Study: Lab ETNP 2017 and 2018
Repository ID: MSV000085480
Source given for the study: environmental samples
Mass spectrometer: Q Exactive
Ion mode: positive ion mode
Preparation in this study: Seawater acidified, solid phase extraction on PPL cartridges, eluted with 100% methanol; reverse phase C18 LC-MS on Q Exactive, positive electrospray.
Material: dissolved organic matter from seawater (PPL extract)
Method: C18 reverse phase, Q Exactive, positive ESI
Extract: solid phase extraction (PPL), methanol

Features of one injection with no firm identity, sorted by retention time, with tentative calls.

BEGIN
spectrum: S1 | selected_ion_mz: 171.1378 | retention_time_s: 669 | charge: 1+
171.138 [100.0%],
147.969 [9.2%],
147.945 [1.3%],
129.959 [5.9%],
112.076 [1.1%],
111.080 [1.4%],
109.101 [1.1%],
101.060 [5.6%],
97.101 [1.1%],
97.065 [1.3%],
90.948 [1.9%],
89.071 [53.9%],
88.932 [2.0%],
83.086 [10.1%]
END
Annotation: Likely formula C10H18O2 ([M+H]+, ion C10H19O2+).

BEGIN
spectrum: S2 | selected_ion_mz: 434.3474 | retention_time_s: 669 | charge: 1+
336.326 [71.6%] C22H42NO+ (CH6O5 lost),
319.299 [100.0%] C22H39O+,
319.264 [12.8%] C21H35O2+,
301.288 [49.2%] C22H37+,
189.164 [10.6%] C14H21+,
175.148 [14.0%] C13H19+,
171.138 [8.8%] C10H19O2+,
163.149 [8.8%] C12H19+,
161.133 [21.1%] C12H17+,
151.112 [5.6%] C10H15O+,
149.132 [18.6%] C11H17+,
147.117 [22.1%] C11H15+,
141.091 [11.4%] C8H13O2+,
139.111 [11.0%] C9H15O+,
137.132 [17.1%] C10H17+,
135.117 [32.6%] C10H15+,
133.101 [23.0%] C10H13+,
128.107 [5.7%],
125.133 [9.3%] C9H17+,
123.117 [31.0%] C9H15+,
121.101 [33.8%] C9H13+,
119.086 [21.3%] C9H11+,
114.092 [14.0%],
111.117 [20.5%] C8H15+,
111.080 [10.7%] C7H11O+,
109.101 [63.0%] C8H13+,
107.086 [18.2%] C8H11+,
105.070 [10.3%] C8H9+,
100.076 [9.3%],
97.101 [44.0%] C7H13+,
97.065 [5.6%] C6H9O+,
95.086 [96.2%] C7H11+,
93.070 [16.9%] C7H9+,
83.086 [50.6%] C6H11+,
81.070 [66.6%] C6H9+,
79.054 [12.7%] C6H7+
END
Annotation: Ion formula C23H48NO6+; adduct and structure open. This scan alone may not settle the call. (p = 0.91)

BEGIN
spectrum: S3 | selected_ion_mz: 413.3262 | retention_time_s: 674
395.352 [5.5%],
381.301 [26.2%] C23H41O4+ (CH4O lost),
363.327 [100.0%],
363.288 [61.5%] C23H39O3+ (CH6O2 lost),
345.317 [29.5%],
345.278 [35.6%] C23H37O2+ (CH8O3 lost),
335.294 [26.9%] C22H39O2+ (C2H6O3 lost),
327.304 [5.5%],
321.279 [10.5%] C21H37O2+ (C3H8O3 lost),
307.299 [13.1%] C21H39O+,
303.268 [13.5%] C21H35O+,
177.164 [5.4%] C13H21+,
163.148 [9.8%] C12H19+,
151.148 [5.7%] C11H19+,
149.132 [24.5%] C11H17+,
147.117 [10.3%] C11H15+,
137.132 [15.1%] C10H17+,
135.117 [37.5%] C10H15+,
133.101 [5.5%] C10H13+,
123.117 [34.3%] C9H15+,
121.101 [35.3%] C9H13+,
119.085 [10.6%] C9H11+,
111.117 [13.8%] C8H15+,
111.080 [10.9%] C7H11O+,
111.044 [32.1%] C6H7O2+,
109.101 [65.1%] C8H13+,
107.086 [19.3%] C8H11+,
97.101 [31.7%] C7H13+,
97.065 [5.6%] C6H9O+,
95.086 [92.7%] C7H11+,
93.070 [20.5%] C7H9+,
85.065 [9.7%] C5H9O+,
83.086 [31.6%] C6H11+,
83.049 [10.0%] C5H7O+,
81.070 [69.3%] C6H9+,
79.054 [13.2%] C6H7+
END
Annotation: Likely formula C24H44O5 ([M+H]+, ion C24H45O5+). (p = 0.72)

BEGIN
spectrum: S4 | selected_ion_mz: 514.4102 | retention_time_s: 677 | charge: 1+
479.370 [6.7%],
465.358 [6.8%] C28H49O5+ (CH7NO lost),
461.363 [13.7%] C29H49O4+ (2 H2O + NH3 lost),
447.342 [46.3%],
433.328 [100.0%],
429.328 [27.0%],
419.350 [6.5%] C27H47O3+ (C2H9NO3 lost),
415.318 [59.7%],
401.342 [12.9%] C27H45O2+,
397.311 [13.9%] C27H41O2+,
387.325 [23.7%] C26H43O2+,
305.250 [6.4%],
247.206 [20.6%] C17H27O+,
177.164 [6.1%] C13H21+,
163.148 [15.1%] C12H19+,
163.112 [6.1%] C11H15O+,
151.112 [13.3%] C10H15O+,
149.132 [15.5%] C11H17+,
149.096 [6.3%] C10H13O+,
139.112 [6.1%] C9H15O+,
137.133 [6.5%] C10H17+,
135.117 [15.7%] C10H15+,
133.101 [17.4%] C10H13+,
125.096 [6.1%] C8H13O+,
123.117 [18.2%] C9H15+,
121.101 [23.5%] C9H13+,
119.086 [7.4%] C9H11+,
111.044 [7.6%] C6H7O2+,
109.101 [20.4%] C8H13+,
107.085 [13.9%] C8H11+,
97.101 [13.0%] C7H13+,
95.086 [37.7%] C7H11+,
93.070 [15.9%] C7H9+,
83.086 [20.9%] C6H11+,
81.070 [42.1%] C6H9+,
79.054 [6.4%] C6H7+
END
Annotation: Likely formula C29H52O6 ([M+NH4]+, ion C29H56NO6+). (p = 0.98)

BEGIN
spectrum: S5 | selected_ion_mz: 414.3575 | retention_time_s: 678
383.315 [13.0%] C23H43O4+ (CH5N lost),
379.321 [16.0%] C24H43O3+ (H2O + NH3 lost),
365.305 [90.6%] C23H41O3+ (CH7NO lost),
364.329 [12.6%],
361.311 [7.5%] C24H41O2+ (2 H2O + NH3 lost),
351.289 [9.0%] C22H39O3+ (C2H9NO lost),
347.295 [100.0%] C23H39O2+ (CH9NO2 lost),
337.312 [7.6%] C22H41O2+ (C2H7NO2 lost),
333.279 [80.5%] C22H37O2+ (C2H11NO2 lost),
329.284 [9.5%] C23H37O+ (CH11NO3 lost),
319.299 [8.4%] C22H39O+ (C2H9NO3 lost),
305.284 [12.5%] C21H37O+,
205.195 [7.0%] C15H25+,
191.179 [6.3%] C14H23+,
189.164 [7.6%] C14H21+,
175.149 [4.0%],
163.148 [9.3%] C12H19+,
161.133 [7.3%] C12H17+,
149.132 [12.3%] C11H17+,
147.117 [7.1%] C11H15+,
139.111 [4.0%],
137.133 [6.4%] C10H17+,
135.117 [15.9%] C10H15+,
133.101 [7.8%] C10H13+,
123.117 [15.1%] C9H15+,
121.101 [14.7%] C9H13+,
111.117 [7.2%] C8H15+,
111.081 [6.7%] C7H11O+,
109.101 [22.2%] C8H13+,
107.086 [13.8%] C8H11+,
97.101 [12.6%] C7H13+,
95.086 [29.0%] C7H11+,
93.070 [10.1%] C7H9+,
85.101 [8.2%] C6H13+,
83.086 [17.6%] C6H11+,
81.070 [23.9%] C6H9+
END
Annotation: Probably FA 23:2;O2 methyl ester, C24H44O4, as [M+NH4]+. (p = 0.71)

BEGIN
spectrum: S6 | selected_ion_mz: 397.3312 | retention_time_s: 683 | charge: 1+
383.316 [2.9%],
379.320 [5.2%] C24H43O3+ (H2O lost),
365.304 [9.4%] C23H41O3+ (CH4O lost),
361.310 [3.8%],
347.295 [100.0%] C23H39O2+ (CH6O2 lost),
329.284 [8.3%] C23H37O+ (CH8O3 lost),
319.299 [14.2%] C22H39O+ (C2H6O3 lost),
291.232 [3.4%],
235.206 [4.1%] C16H27O+,
207.174 [3.0%],
189.164 [4.2%] C14H21+,
177.164 [4.9%] C13H21+,
175.148 [3.8%],
165.128 [3.6%],
163.148 [5.4%] C12H19+,
161.133 [4.2%] C12H17+,
149.133 [6.0%] C11H17+,
147.117 [4.7%] C11H15+,
139.112 [4.2%] C9H15O+,
137.133 [2.8%],
135.117 [9.7%] C10H15+,
133.101 [5.6%] C10H13+,
125.096 [3.2%],
123.117 [7.0%] C9H15+,
121.101 [9.6%] C9H13+,
119.086 [5.1%] C9H11+,
111.117 [5.2%] C8H15+,
111.080 [2.8%],
109.101 [8.8%] C8H13+,
107.085 [7.9%] C8H11+,
105.070 [2.4%],
97.101 [12.4%] C7H13+,
95.086 [18.7%] C7H11+,
93.070 [6.9%] C7H9+,
83.086 [9.4%] C6H11+,
81.070 [12.6%] C6H9+
END
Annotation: Likely formula C24H44O4 ([M+H]+, ion C24H45O4+). (p = 0.84)

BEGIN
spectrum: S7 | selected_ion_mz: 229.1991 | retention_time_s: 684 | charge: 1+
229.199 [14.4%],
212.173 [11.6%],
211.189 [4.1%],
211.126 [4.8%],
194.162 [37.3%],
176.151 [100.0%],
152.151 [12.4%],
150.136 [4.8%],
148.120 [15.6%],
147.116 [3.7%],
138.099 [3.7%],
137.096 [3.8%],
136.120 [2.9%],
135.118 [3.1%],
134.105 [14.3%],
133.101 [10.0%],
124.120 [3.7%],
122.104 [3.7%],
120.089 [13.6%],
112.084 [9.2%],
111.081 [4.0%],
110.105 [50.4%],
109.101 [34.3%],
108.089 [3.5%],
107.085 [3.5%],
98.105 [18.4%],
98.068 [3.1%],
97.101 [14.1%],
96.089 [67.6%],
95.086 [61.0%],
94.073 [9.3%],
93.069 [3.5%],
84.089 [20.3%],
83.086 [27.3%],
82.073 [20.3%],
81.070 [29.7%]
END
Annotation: Ion formula C13H26NO2+; adduct and structure open. The selected precursor is its M+1 isotope peak.

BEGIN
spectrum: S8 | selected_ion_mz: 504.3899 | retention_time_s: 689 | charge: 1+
469.354 [100.0%] C27H49O6+ (H2O + NH3 lost),
336.210 [7.3%],
299.258 [90.4%] C18H35O3+,
285.242 [49.0%] C17H33O3+,
259.154 [27.6%] C13H23O5+,
245.138 [24.2%] C12H21O5+,
213.112 [10.0%] C11H17O4+,
203.128 [8.3%] C10H19O4+,
189.112 [37.8%] C9H17O4+,
175.097 [9.7%] C8H15O4+,
169.086 [12.0%] C9H13O3+,
165.940 [5.9%],
157.086 [12.3%] C8H13O3+,
151.075 [7.3%] C9H11O2+,
141.090 [5.6%] C8H13O2+,
135.117 [8.3%] C10H15+,
135.080 [8.2%] C9H11O+,
127.076 [9.3%] C7H11O2+,
125.096 [10.9%] C8H13O+,
123.116 [8.6%] C9H15+,
119.086 [7.0%] C9H11+,
113.060 [11.3%] C6H9O2+,
111.081 [23.1%] C7H11O+,
111.043 [7.2%],
109.101 [14.3%] C8H13+,
109.065 [5.9%] C7H9O+,
107.085 [12.5%] C8H11+,
101.060 [8.7%] C5H9O2+,
97.101 [37.5%] C7H13+,
95.086 [50.6%] C7H11+,
93.070 [11.9%] C7H9+,
85.101 [8.7%] C6H13+,
83.086 [38.7%] C6H11+,
81.070 [35.4%] C6H9+,
79.055 [6.2%] C6H7+
END
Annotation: Best ion formula, uncertain: C27H54NO7+.
